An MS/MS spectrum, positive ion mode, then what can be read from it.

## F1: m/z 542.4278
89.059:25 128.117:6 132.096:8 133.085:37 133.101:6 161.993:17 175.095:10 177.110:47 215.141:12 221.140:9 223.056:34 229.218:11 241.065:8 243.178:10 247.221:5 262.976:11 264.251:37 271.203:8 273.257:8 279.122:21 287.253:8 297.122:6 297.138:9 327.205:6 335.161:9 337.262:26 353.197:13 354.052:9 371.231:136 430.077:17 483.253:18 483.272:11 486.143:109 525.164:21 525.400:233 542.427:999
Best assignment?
The ion is C27H60NO9+. This scan alone may not settle the call. Retention 1.3 min.

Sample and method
Organism: Homo sapiens
Study design: Huh-7 (HuH-7 Lok) hepatoma cells with stable overexpression or shRNA knockdown of NAFLD-associated genes (GCKR, PPP1R3B, TM6SF2) were lipid-starved and loaded with oleic acid. Untargeted lipidomics compares each modified line with its vector or non-targeting control.
Material: cultured hepatoma cells
Medium: delipidated serum DMEM
Treatment: oleic acid 200 uM
Strain: HuH-7 Lok
Time: 24 h
Method: positive mode QTOF lipidomics
Genotype: non-targeting shRNA control
Data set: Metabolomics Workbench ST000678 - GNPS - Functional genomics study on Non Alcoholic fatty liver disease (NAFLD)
